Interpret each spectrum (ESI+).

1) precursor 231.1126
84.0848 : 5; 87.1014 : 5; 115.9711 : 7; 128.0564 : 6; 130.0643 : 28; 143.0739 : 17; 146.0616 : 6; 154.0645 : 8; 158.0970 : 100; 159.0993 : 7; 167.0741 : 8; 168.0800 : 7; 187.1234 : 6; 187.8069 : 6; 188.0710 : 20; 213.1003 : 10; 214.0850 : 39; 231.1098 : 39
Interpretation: Likely Tetrahydroharman-3-carboxylic acid, CC1NC(C(=O)O)Cc2c1[nH]c1ccccc21 (C13H14N2O2, [M+H]+). Class: Harmala alkaloids. A better scan would help confirm this. Estimated probability 0.77. Elutes at 47 s.
Candidates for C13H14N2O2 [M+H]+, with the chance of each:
Tetrahydroharman-3-carboxylic acid, CC1NC(C(=O)O)Cc2c1[nH]c1ccccc21 (0.77)
not listed (0.23)
Peak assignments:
130.0643 C9H8N+ indolylmethyl (quinolinium)
154.0645 C11H8N+ (loss of C2H7NO2)
158.0970 C11H12N+ (loss of C2H3NO2)
168.0800 C12H10N+ (loss of CH5NO2)
187.1234 C12H15N2+ (loss of CO2)
188.0710 C11H10NO2+ (loss of C2H5N)
214.0850 C13H12NO2+ (loss of NH3)
231.1098 C13H15N2O2+ (precursor)

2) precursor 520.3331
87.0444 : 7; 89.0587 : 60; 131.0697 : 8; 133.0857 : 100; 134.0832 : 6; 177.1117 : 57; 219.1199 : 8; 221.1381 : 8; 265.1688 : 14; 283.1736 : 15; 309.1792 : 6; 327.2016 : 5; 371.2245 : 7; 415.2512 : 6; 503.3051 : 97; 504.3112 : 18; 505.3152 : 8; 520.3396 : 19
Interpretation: Likely undecaethylene glycol, OCCOCCOCCOCCOCCOCCOCCOCCOCCOCCOCCO (C22H46O12, [M+NH4]+). Class: Organooxygen compounds. Estimated probability 0.82. Elutes at 45 s.
Candidates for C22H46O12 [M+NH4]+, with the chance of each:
undecaethylene glycol, OCCOCCOCCOCCOCCOCCOCCOCCOCCOCCOCCO (0.82)
not listed (0.18)
Peak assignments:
87.0444 C4H7O2+
89.0587 C4H9O2+
131.0697 C6H11O3+
133.0857 C6H13O3+
177.1117 C8H17O4+
221.1381 C10H21O5+
283.1736 C12H27O7+
327.2016 C14H31O8+ (loss of C8H19NO4)
415.2512 C18H39O10+ (loss of C4H11NO2)
503.3051 C22H47O12+ (loss of NH3)

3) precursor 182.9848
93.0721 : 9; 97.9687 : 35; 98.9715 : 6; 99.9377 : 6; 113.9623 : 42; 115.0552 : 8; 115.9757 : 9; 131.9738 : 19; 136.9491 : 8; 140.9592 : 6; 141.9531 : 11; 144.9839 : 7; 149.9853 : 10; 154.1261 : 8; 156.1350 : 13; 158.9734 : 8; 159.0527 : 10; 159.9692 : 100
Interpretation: Likely inorganic or metal-containing ion. Estimated probability 0.80. Elutes at 68 s.

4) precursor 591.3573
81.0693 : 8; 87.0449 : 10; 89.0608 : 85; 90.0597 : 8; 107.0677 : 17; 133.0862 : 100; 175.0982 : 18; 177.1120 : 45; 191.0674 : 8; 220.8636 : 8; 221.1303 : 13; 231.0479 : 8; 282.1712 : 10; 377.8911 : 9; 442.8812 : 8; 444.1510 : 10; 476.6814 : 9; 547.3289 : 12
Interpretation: Likely HO-PEG13-OH, OCCOCCOCCOCCOCCOCCOCCOCCOCCOCCOCCOCCOCCO (C26H54O14, [M+H]+). Class: Organooxygen compounds. Estimated probability 0.83. Elutes at 82 s.
Candidates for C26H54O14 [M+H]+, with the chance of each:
HO-PEG13-OH, OCCOCCOCCOCCOCCOCCOCCOCCOCCOCCOCCOCCOCCO (0.83)
not listed (0.17)
Peak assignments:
81.0693 C6H9+
87.0449 C4H7O2+
133.0862 C6H13O3+
177.1120 C8H17O4+
547.3289 C24H51O13+ (loss of C2H4O)

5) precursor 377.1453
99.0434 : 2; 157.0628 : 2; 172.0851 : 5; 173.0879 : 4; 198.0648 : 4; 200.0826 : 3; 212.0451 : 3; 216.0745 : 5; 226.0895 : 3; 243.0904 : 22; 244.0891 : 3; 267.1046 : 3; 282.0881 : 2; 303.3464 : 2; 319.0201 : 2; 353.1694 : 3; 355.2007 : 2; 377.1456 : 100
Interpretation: The ion is C17H21N4O6+. Elutes at 49 s.

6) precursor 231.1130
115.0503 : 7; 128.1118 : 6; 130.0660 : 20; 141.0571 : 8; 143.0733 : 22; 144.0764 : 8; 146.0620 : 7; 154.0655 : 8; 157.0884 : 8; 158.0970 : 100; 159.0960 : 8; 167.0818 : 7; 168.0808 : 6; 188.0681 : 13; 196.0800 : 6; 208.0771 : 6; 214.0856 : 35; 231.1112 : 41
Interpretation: [M+H]+ of C13H14N2O2; best candidate, uncertain: Tetrahydroharman-3-carboxylic acid, CC1NC(C(=O)O)Cc2c1[nH]c1ccccc21. Class: Harmala alkaloids. A better scan would help confirm this. Estimated probability 0.68. Elutes at 48 s.
Candidates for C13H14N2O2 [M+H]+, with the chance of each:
Tetrahydroharman-3-carboxylic acid, CC1NC(C(=O)O)Cc2c1[nH]c1ccccc21 (0.68)
CC1c2c([nH]c3ccccc23)CNC1C(=O)O (0.03)
not listed (0.29)
Peak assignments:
115.0503 C4H7N2O2+ (loss of C9H8)
143.0733 C10H9N+•
154.0655 C11H8N+ (loss of C2H7NO2)
158.0970 C11H12N+ (loss of C2H3NO2)
167.0818 C8H11N2O2+ (loss of C5H4)
168.0808 C12H10N+ (loss of CH5NO2)
214.0856 C13H12NO2+ (loss of NH3)
231.1112 C13H15N2O2+ (precursor)

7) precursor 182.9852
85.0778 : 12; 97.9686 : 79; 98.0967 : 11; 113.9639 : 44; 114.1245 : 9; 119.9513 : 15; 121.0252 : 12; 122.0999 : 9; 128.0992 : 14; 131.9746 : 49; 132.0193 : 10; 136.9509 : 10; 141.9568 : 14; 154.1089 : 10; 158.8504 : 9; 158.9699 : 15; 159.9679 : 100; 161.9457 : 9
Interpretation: Likely inorganic or metal-containing ion. Estimated probability 0.80. Elutes at 48 s.

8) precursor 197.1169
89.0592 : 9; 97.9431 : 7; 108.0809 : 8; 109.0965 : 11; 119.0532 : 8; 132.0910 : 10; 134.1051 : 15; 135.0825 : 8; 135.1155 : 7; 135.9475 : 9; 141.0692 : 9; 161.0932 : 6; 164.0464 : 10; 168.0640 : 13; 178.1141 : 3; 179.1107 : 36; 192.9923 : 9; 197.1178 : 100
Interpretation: Likely formula C11H16O3 ([M+H]+, ion C11H17O3+). Elutes at 77 s.

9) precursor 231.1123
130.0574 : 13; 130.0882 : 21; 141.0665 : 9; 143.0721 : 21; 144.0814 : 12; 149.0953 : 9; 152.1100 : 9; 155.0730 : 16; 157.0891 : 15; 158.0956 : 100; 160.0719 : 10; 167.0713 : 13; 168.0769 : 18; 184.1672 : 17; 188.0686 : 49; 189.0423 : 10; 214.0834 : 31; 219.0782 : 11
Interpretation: The ion is C13H15N2O2+. Elutes at 40 s.

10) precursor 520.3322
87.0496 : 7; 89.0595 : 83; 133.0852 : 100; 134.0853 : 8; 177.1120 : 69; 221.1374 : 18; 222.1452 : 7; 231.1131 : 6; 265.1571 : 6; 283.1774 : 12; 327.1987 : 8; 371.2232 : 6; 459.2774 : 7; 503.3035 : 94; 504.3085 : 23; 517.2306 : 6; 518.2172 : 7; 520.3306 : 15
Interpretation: Likely undecaethylene glycol, OCCOCCOCCOCCOCCOCCOCCOCCOCCOCCOCCO (C22H46O12, [M+NH4]+). Class: Organooxygen compounds. Estimated probability 0.82. Elutes at 44 s.
Candidates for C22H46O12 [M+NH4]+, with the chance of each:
undecaethylene glycol, OCCOCCOCCOCCOCCOCCOCCOCCOCCOCCOCCO (0.82)
not listed (0.18)
Peak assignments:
89.0595 C4H9O2+
133.0852 C6H13O3+
177.1120 C8H17O4+
221.1374 C10H21O5+
265.1571 C19H21O+
283.1774 C15H25NO4+•
459.2774 C20H43O11+ (loss of C2H7NO)
503.3035 C22H47O12+ (loss of NH3)
520.3306 C22H50NO12+ (precursor)

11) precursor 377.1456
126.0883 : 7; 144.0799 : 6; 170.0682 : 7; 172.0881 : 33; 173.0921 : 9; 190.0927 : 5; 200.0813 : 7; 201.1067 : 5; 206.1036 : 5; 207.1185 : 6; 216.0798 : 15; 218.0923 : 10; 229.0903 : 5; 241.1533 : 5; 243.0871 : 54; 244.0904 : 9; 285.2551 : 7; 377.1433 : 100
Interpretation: [M+H]+ of C17H20N4O6; best candidate, uncertain: Riboflavin, Cc1cc2nc3c(=O)[nH]c(=O)nc-3n(CC(O)C(O)C(O)CO)c2cc1C. Class: Pteridines and derivatives. Estimated probability 0.58. Elutes at 52 s.
Candidates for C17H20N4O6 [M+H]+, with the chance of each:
Riboflavin, Cc1cc2nc3c(=O)[nH]c(=O)nc-3n(CC(O)C(O)C(O)CO)c2cc1C (0.58)
Cc1ccc2c(nc3c(=O)[nH]c(=O)nc-3n2CC(O)C(O)C(O)CO)c1C (0.08)
not listed (0.34)
Peak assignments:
144.0799 C10H10N+
170.0682 C7H10N2O3+•
172.0881 C12H12O+•
200.0813 C11H10N3O+ (loss of C6H11NO5)
216.0798 C16H10N+ (loss of CH11N3O6)
218.0923 C11H12N3O2+ (loss of C6H9NO4)
377.1433 C17H21N4O6+ (precursor)

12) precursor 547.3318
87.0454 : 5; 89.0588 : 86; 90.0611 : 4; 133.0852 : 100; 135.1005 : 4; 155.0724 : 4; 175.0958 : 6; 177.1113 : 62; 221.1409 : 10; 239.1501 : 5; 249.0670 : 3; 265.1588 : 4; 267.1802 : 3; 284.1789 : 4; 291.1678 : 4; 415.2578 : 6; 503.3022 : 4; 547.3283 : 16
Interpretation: [M+H]+ of C24H50O13; best candidate, uncertain: dodecaethylene glycol, OCCOCCOCCOCCOCCOCCOCCOCCOCCOCCOCCOCCO. Class: Organooxygen compounds. Estimated probability 0.67. Elutes at 60 s.
Candidates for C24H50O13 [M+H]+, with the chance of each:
dodecaethylene glycol, OCCOCCOCCOCCOCCOCCOCCOCCOCCOCCOCCOCCO (0.67)
not listed (0.33)
Peak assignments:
89.0588 C4H9O2+
133.0852 C6H13O3+
175.0958 C8H15O4+
177.1113 C8H17O4+
265.1588 C19H21O+
547.3283 C24H51O13+ (precursor)

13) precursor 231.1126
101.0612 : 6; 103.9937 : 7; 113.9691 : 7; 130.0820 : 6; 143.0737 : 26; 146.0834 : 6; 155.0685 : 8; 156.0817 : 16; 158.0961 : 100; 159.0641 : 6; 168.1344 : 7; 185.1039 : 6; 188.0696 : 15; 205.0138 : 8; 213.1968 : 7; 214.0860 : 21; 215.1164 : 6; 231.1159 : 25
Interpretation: Likely formula C13H14N2O2 ([M+H]+, ion C13H15N2O2+). Estimated probability 0.81. Elutes at 41 s.
Candidates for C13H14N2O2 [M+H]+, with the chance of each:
N-[2-(2-methyl-1H-indol-3-yl)ethyl]-2-oxoacetamide, Cc1[nH]c2ccccc2c1CCNC(=O)C=O (0.15)
Tetrahydroharman-3-carboxylic acid, CC1NC(C(=O)O)Cc2c1[nH]c1ccccc21 (0.05)
not listed (0.80)
Peak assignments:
143.0737 C10H9N+•
158.0961 C11H12N+ (loss of C2H3NO2)
188.0696 C11H10NO2+ (loss of C2H5N)
214.0860 C13H12NO2+ (loss of NH3)

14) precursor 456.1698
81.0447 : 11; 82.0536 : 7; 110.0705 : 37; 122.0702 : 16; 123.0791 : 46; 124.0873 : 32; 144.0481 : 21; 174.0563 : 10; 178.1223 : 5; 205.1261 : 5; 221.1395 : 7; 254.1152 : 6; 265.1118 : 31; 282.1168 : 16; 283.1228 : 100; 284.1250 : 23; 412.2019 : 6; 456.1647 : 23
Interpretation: Formula candidates: C22H26N5O4S+, score 0.23. By mass alone: 122.0702 C6H8N3+, 110.0705 C5H8N3+, 81.0447 C4H5N2+. Often a marker: 110.0705 (histidine immonium); isomers are possible. Elutes at 76 s.

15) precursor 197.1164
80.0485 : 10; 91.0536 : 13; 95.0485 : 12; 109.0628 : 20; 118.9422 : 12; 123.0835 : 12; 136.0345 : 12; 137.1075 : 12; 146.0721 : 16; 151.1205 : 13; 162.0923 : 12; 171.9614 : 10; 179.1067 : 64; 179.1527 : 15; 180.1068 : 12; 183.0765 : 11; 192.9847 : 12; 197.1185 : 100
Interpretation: Neutral losses: H2O to 179.1067. By mass alone: 137.1075 C8H13N2+, 91.0536 C7H7+. Often a marker: 91.0536 (benzyl or tropylium); isomers are possible. Elutes at 70 s.

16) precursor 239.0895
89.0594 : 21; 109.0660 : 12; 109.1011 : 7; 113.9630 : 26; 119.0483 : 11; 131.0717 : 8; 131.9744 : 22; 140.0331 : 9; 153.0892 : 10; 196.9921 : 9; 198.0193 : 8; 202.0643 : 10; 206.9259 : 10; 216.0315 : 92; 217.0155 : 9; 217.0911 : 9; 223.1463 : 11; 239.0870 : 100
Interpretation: Neutral losses: C3H2O3 to 153.0892. By mass alone: 109.1011 C8H13+, 89.0594 C4H9O2+. Often a marker: 89.0594 (polyethylene glycol unit); isomers are possible. Elutes at 55 s.

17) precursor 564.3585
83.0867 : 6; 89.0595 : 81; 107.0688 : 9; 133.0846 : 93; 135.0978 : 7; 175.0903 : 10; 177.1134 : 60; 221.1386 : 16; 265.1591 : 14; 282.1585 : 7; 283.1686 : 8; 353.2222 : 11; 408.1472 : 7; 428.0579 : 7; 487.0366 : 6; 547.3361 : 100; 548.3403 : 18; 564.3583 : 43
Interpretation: The ion is C24H54NO13+. A better scan would help confirm this. Elutes at 60 s.

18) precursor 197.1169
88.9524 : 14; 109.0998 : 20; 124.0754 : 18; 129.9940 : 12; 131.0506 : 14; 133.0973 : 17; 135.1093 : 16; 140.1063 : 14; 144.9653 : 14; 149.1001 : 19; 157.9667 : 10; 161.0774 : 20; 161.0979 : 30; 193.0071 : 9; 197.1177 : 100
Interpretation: The ion is C11H17O3+. A better scan would help confirm this. Elutes at 79 s.

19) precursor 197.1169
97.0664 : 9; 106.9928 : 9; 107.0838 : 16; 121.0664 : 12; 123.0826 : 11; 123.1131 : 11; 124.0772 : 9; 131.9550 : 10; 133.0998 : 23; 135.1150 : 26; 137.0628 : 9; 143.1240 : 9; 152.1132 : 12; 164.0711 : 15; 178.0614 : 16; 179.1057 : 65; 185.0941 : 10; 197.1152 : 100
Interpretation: Neutral losses: H2O to 179.1057, CH2O2 + H2O to 133.0998. Elutes at 79 s.

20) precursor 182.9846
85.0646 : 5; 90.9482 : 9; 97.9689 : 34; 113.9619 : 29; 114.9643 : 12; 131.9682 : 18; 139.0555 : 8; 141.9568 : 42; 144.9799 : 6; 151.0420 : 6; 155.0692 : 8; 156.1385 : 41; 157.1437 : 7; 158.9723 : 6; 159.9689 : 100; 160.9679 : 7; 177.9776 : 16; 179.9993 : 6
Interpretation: Likely inorganic or metal-containing ion. Estimated probability 0.80. Elutes at 69 s.

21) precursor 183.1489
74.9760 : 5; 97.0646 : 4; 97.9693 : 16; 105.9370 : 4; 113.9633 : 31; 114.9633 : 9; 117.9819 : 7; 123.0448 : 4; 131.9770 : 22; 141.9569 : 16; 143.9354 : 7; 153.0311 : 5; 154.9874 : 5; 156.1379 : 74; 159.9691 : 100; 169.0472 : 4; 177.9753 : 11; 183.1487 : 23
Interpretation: Likely formula C10H18N2O ([M+H]+, ion C10H19N2O+). Some main peaks are unassigned, so the spectrum may be mixed. Elutes at 70 s.

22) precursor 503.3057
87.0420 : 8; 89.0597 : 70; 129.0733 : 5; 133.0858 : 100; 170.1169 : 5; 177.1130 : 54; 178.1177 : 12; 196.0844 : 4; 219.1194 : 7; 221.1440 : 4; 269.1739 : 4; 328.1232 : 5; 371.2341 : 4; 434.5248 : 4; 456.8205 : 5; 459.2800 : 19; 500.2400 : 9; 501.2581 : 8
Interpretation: Likely undecaethylene glycol, OCCOCCOCCOCCOCCOCCOCCOCCOCCOCCOCCO (C22H46O12, [M+H]+). Class: Organooxygen compounds. A better scan would help confirm this. Estimated probability 0.78. Elutes at 41 s.
Candidates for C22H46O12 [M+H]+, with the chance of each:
undecaethylene glycol, OCCOCCOCCOCCOCCOCCOCCOCCOCCOCCOCCO (0.78)
not listed (0.22)
Peak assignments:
89.0597 C4H9O2+
133.0858 C6H13O3+
269.1739 C15H25O4+
459.2800 C20H43O11+ (loss of C2H4O)

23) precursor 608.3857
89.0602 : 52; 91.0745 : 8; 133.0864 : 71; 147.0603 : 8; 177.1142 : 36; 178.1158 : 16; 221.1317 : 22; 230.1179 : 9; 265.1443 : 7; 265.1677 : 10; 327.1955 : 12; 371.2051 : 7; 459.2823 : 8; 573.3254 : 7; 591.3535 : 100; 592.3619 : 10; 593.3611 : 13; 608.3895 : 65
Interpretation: By mass alone: 133.0864 C6H13O3+, 91.0745 C4H11O2+, 89.0602 C4H9O2+. Often a marker: 133.0864 (polyethylene glycol unit), 89.0602 (polyethylene glycol unit); isomers are possible. Elutes at 84 s.

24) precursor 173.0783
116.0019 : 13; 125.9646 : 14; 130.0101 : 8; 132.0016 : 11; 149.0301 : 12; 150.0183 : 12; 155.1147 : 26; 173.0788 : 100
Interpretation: The ion is C6H14NaO4+. This ion alone may not settle the call. Elutes at 66 s.

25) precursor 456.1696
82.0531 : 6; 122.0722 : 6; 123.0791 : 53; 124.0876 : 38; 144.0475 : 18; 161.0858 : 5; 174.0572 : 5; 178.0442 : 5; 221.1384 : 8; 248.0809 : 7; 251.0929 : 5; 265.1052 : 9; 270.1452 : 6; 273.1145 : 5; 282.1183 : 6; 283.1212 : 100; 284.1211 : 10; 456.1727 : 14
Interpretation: Unknown. Elutes at 75 s.

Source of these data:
Organism or sample type: Homo sapiens
Acquired on: maXis
Study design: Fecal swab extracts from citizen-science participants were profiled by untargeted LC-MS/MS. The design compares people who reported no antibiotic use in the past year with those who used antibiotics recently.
Material: feces (swab extract)
Extract: 90% ethanol
Method: RP C18 LC-MS/MS positive, maXis qTOF
Study: AMG 500 antibiotics 09222016
